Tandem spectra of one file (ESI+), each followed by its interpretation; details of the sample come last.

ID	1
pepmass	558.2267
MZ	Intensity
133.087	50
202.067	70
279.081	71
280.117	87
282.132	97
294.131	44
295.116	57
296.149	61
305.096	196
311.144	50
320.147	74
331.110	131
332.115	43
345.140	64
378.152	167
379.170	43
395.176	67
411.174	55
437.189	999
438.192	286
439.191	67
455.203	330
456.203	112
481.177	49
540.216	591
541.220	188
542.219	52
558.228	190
Losses from the precursor: H2O to 540.216. Tentative formulas, best first: C24H36N3O12+ 0.13. Eluted at 221 s.

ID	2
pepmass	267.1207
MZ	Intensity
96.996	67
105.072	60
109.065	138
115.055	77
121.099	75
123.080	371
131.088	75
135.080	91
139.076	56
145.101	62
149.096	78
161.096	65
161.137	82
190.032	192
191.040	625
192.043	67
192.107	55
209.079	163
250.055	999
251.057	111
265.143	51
Tentative composition C14H19O5+. Possibly formed in the source. Much of the strong signal is not assigned to this ion. Eluted at 224 s.

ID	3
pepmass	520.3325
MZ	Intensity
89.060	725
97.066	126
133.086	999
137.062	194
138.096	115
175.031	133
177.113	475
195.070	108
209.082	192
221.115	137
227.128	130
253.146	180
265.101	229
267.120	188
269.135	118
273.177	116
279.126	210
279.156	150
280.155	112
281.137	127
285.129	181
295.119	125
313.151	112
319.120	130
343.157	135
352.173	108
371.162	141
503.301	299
[M+NH4]+ of C22H46O12, probably undecaethylene glycol, OCCOCCOCCOCCOCCOCCOCCOCCOCCOCCOCCO. Eluted at 225 s.
Peak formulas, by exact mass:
- 89.060 = C4H9O2+
- 97.066 = C6H9O+
- 133.086 = C6H13O3+
- 177.113 = C8H17O4+
- 209.082 = C11H13O4+
- 221.115 = C13H17O3+
- 227.128 = C12H19O4+
- 267.120 = C14H19O5+
- 269.135 = C14H21O5+
- 279.156 = C16H23O4+
- 280.155 = C15H22NO4+
- 281.137 = C15H21O5+
- 503.301 = C22H47O12+ loss of NH3
Chance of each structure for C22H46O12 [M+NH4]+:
- 0.85 undecaethylene glycol, OCCOCCOCCOCCOCCOCCOCCOCCOCCOCCOCCO
- 0.15 other

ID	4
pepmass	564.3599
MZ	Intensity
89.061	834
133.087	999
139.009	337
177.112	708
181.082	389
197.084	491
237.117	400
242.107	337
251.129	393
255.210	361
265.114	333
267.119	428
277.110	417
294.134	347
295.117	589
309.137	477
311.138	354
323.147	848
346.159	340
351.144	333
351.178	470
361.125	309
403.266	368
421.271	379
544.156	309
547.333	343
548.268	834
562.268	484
Tentative composition C24H54NO13+. Eluted at 231 s.

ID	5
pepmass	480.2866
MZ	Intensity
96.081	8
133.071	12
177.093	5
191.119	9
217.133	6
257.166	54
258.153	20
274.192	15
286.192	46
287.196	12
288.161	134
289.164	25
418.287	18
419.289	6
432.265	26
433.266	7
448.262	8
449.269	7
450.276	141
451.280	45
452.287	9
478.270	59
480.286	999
Losses from the precursor: CH2O to 450.276. Small ions: 96.081 C6H10N+. Eluted at 232 s.

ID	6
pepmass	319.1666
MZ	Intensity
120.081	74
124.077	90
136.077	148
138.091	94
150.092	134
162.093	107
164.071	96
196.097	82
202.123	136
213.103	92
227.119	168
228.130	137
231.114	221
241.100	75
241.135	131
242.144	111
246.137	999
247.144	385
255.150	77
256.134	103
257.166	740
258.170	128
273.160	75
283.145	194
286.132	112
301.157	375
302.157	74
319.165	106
C17H23N2O4+; most likely C17H22N2O4 as [M+H]+. No structure assigned. Eluted at 237 s.
Peak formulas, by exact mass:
- 120.081 = C8H10N+ loss of C9H13NO4
- 124.077 = C7H10NO+ loss of C10H13NO3
- 136.077 = C8H10NO+ loss of C9H13NO3
- 138.091 = C8H12NO+ loss of C9H11NO3
- 150.092 = C9H12NO+ loss of C8H11NO3
- 164.071 = C9H10NO2+ loss of C8H13NO2
- 196.097 = C10H14NO3+ loss of C7H9NO
- 202.123 = C13H16NO+ loss of C4H7NO3
- 213.103 = C13H13N2O+ loss of C4H10O3
- 227.119 = C14H15N2O+ loss of C3H8O3
- 231.114 = C13H15N2O2+ loss of C4H8O2
- 241.135 = C15H17N2O+ loss of C2H6O3
- 247.144 = C14H19N2O2+ loss of C3H4O2
- 255.150 = C16H19N2O+ loss of CH2O2 + H2O
- 256.134 = C16H18NO2+ loss of CH5NO2
- 257.166 = C16H21N2O+ loss of CH2O3
- 273.160 = C16H21N2O2+ loss of CH2O2
- 283.145 = C17H19N2O2+ loss of 2 H2O
- 301.157 = C17H21N2O3+ loss of H2O
- 319.165 = precursor

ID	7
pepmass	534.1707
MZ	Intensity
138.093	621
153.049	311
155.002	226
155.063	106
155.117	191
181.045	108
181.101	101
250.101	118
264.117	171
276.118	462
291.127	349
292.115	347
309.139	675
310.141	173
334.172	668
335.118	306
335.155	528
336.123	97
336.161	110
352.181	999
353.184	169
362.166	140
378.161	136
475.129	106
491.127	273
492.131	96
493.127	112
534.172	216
Small ions: 138.093 C8H12NO+. Eluted at 237 s.

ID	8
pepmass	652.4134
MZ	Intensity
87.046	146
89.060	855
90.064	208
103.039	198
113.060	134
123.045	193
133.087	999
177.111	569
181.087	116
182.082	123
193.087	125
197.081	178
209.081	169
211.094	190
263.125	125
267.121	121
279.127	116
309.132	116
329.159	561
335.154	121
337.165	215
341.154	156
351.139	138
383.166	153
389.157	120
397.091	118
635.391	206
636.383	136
[M+NH4]+ of C28H58O15, probably HO-PEG14-OH, OCCOCCOCCOCCOCCOCCOCCOCCOCCOCCOCCOCCOCCOCCO. Likely class: Organooxygen compounds. Eluted at 241 s.
Peak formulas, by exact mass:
- 89.060 = C4H9O2+
- 103.039 = C4H7O3+
- 113.060 = C6H9O2+
- 133.087 = C6H13O3+
- 177.111 = C8H17O4+
- 181.087 = C10H13O3+
- 182.082 = C9H12NO3+
- 193.087 = C11H13O3+
- 197.081 = C10H13O4+
- 209.081 = C11H13O4+
- 267.121 = C14H19O5+
- 309.132 = C16H21O6+
- 329.159 = C16H25O7+
- 337.165 = C18H25O6+
- 635.391 = C28H59O15+ loss of NH3
- 636.383 = C27H58NO15+ loss of CH4
Chance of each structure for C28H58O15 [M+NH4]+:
- 0.85 HO-PEG14-OH, OCCOCCOCCOCCOCCOCCOCCOCCOCCOCCOCCOCCOCCOCCO
- 0.15 other

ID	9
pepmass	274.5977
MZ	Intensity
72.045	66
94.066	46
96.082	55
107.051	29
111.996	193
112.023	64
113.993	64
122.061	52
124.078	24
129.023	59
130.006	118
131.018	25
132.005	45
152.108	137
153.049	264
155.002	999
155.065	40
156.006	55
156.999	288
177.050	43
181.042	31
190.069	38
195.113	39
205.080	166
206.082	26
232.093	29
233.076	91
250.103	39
Small ions: 72.045 C3H6NO+. Eluted at 243 s.

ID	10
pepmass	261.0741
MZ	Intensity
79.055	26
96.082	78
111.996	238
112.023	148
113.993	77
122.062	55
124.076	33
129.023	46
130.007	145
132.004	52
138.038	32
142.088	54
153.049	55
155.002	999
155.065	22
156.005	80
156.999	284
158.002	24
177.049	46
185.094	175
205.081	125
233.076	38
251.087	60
Small ions: 142.088 C7H12NO2+, 96.082 C6H10N+. Eluted at 247 s.

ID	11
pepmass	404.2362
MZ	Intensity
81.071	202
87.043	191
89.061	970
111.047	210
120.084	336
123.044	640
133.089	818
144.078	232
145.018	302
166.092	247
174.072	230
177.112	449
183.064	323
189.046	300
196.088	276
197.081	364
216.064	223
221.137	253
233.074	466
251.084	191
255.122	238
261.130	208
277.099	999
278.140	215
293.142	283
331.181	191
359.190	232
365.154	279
Small ions: 89.061 C4H9O2+, 87.043 C4H7O2+, 81.071 C6H9+. Often a marker: 89.061 (polyethylene glycol unit); isomers are possible. Eluted at 250 s.

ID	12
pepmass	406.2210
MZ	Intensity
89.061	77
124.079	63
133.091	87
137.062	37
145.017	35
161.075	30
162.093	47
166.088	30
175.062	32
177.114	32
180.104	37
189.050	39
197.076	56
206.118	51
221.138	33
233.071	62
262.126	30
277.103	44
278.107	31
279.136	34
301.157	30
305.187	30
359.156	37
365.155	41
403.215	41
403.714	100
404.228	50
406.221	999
Tentative composition C20H33NNaO6+. Another ion of the same compound would help confirm this. Eluted at 252 s.

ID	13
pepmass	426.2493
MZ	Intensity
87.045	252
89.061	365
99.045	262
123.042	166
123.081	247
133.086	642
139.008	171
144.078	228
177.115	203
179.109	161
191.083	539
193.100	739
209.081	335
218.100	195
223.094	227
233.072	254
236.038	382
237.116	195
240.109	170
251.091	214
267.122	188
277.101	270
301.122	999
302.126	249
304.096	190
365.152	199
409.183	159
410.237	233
Small ions: 89.061 C4H9O2+, 87.045 C4H7O2+. Often a marker: 89.061 (polyethylene glycol unit); isomers are possible. Eluted at 253 s.

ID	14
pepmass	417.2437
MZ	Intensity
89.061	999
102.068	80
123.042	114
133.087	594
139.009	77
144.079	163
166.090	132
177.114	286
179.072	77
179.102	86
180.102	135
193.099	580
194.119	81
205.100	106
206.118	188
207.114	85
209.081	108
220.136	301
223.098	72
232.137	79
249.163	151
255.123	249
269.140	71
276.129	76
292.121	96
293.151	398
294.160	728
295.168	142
Small ions: 89.061 C4H9O2+. Often a marker: 89.061 (polyethylene glycol unit); isomers are possible. Eluted at 255 s.

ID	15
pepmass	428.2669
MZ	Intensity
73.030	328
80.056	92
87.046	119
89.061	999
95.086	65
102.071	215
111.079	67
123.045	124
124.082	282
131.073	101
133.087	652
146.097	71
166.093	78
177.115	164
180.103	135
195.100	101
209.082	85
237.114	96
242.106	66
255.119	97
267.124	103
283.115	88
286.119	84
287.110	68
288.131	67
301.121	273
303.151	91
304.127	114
Small ions: 95.086 C7H11+, 89.061 C4H9O2+, 87.046 C4H7O2+. Often a marker: 89.061 (polyethylene glycol unit); isomers are possible. Eluted at 258 s.

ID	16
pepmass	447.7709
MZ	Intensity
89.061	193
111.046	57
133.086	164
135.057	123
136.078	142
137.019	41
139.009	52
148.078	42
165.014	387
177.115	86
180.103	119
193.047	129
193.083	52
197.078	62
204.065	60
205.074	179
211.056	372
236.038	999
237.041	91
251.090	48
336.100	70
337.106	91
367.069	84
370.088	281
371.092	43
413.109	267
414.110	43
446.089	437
Small ions: 111.046 C6H7O2+, 89.061 C4H9O2+. Often a marker: 89.061 (polyethylene glycol unit); isomers are possible. Eluted at 259 s.

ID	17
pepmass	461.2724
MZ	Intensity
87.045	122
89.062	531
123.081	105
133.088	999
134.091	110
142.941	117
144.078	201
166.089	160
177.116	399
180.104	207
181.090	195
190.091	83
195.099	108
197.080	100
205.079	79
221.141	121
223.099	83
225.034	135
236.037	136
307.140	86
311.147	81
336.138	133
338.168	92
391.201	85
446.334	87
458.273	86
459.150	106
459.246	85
Small ions: 87.045 C4H7O2+. Eluted at 261 s.

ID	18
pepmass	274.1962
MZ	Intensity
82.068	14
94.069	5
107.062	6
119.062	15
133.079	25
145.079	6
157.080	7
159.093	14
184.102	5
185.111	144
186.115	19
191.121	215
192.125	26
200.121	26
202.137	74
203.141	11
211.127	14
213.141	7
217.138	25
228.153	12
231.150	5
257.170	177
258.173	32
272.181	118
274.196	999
Losses from the precursor: NH3 to 257.170. Tentative formulas, best first: C13H28N3OS+ 0.48. Eluted at 266 s.

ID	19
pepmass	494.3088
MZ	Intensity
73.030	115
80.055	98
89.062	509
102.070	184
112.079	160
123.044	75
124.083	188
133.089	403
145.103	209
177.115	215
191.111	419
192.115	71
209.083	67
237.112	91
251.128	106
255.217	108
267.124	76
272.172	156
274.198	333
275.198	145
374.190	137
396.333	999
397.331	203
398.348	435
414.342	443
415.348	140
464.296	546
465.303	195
Losses from the precursor: CH2O to 464.296, HPO3 to 414.342, H3PO4 to 396.333. Small ions: 73.030 C3H5O2+. Eluted at 267 s.

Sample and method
Organism listed for the study: Homo sapiens
Mass spectrometer: maXis
Sample: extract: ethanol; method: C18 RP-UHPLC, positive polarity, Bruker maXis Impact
Data set: CIAO C18-LC-MS/MS Positive Polarity
Tags: fecal, plasma, food
